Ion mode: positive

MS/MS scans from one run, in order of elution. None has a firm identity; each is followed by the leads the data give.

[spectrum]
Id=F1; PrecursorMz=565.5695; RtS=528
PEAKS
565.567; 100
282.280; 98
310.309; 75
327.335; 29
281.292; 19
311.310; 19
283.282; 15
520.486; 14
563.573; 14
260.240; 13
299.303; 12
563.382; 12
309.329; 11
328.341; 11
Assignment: Best ion formula, uncertain: C36H73N2O2+. This scan alone may not settle the call.

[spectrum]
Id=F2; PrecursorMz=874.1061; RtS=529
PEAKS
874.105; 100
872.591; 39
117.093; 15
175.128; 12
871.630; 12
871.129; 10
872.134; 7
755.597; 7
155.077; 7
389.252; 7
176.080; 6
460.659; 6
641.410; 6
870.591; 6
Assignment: No annotation.

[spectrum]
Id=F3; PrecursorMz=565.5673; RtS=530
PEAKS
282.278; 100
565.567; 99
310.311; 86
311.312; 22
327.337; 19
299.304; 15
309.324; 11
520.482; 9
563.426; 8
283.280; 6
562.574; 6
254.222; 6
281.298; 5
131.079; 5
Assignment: Best ion formula, uncertain: C36H73N2O2+. Class: Fatty Acyls.
Peak formulas, by exact mass: 565.567 C36H73N2O2+ precursor; 327.337 C20H43N2O+; 309.324 C20H41N2+; 299.304 C18H39N2O+; 282.278 C18H36NO+
Ranked candidates for C36H72N2O2 [M+H]+: N-[2-(hexadecanoylamino)ethyl]octadecanamide, CCCCCCCCCCCCCCCCCC(=O)NCCNC(=O)CCCCCCCCCCCCCCC: 0.15; N-[4-(hexadecanoylamino)butyl]hexadecanamide, CCCCCCCCCCCCCCCC(=O)NCCCCNC(=O)CCCCCCCCCCCCCCC: 0.11; something else: 0.74

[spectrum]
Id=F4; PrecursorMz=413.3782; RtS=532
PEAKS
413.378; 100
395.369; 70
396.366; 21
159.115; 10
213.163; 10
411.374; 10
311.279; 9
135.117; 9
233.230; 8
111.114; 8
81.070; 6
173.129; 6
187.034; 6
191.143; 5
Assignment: Best ion formula, uncertain: C29H49O+.

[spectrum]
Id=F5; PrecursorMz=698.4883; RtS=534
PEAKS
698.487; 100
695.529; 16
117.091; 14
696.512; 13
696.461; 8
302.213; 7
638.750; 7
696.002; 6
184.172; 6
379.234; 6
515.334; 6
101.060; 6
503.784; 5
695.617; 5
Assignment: Fragments with one fitting formula: 101.060 C5H9O2+.

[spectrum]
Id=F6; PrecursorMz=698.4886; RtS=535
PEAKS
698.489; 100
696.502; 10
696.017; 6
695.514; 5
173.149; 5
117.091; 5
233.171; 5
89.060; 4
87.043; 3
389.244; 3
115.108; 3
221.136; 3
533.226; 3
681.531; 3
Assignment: Fragments with one fitting formula: 117.091 C6H13O2+, 89.060 C4H9O2+, 87.043 C4H7O2+. Possible markers: 89.060 (polyethylene glycol unit).

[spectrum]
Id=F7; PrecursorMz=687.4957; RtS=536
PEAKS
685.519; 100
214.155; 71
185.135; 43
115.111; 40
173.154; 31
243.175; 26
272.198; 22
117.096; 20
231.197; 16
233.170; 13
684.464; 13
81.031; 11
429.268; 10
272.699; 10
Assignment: Fragments with one fitting formula: 115.111 C7H15O+.

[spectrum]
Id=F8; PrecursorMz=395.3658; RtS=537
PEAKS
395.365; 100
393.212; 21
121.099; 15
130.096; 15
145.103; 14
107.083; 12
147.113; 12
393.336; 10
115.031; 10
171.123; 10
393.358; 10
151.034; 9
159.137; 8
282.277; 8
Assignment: Best ion formula, uncertain: C29H47+. This scan alone may not settle the call. Some main peaks are unassigned, so the spectrum may be mixed.

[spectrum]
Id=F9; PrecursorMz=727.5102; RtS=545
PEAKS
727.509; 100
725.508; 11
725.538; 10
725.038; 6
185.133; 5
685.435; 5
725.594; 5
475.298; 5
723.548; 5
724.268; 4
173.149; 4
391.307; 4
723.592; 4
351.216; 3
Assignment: No annotation.

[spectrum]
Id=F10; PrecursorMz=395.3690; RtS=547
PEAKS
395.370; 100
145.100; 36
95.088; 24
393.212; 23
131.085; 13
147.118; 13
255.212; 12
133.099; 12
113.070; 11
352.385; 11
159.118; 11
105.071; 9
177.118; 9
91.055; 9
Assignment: Fragments with one fitting formula: 131.085 C10H11+, 113.070 C5H9N2O+, 91.055 C7H7+. Possible markers: 91.055 (benzyl or tropylium).

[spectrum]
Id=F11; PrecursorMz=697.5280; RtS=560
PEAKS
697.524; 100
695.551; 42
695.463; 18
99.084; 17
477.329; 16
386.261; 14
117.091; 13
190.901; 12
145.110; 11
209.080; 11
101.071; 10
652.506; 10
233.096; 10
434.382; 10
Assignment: Losses from the precursor: CH3NO to 652.506. Fragments with one fitting formula: 117.091 C6H13O2+, 101.071 C4H9N2O+.

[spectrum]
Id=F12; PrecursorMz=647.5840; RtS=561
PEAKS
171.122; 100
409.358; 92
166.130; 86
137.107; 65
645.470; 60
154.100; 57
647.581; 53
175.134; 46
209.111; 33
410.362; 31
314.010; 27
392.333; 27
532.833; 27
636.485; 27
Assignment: Fragments with one fitting formula: 137.107 C8H13N2+.

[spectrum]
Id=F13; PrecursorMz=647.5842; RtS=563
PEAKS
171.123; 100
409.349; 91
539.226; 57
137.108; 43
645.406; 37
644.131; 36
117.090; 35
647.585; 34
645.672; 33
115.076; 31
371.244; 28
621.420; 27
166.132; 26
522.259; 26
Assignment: Fragments with one fitting formula: 171.123 C7H15N4O+.

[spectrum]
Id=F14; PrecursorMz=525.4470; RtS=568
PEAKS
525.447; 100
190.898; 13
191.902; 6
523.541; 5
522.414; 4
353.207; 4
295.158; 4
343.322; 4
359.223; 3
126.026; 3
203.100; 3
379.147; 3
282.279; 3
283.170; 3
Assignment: Best ion formula, uncertain: C30H62NaO5+. This ion alone may not settle the call.

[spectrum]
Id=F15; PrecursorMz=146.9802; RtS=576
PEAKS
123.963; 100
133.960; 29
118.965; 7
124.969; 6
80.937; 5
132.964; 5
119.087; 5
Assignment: Reads as inorganic or metal-containing ion.
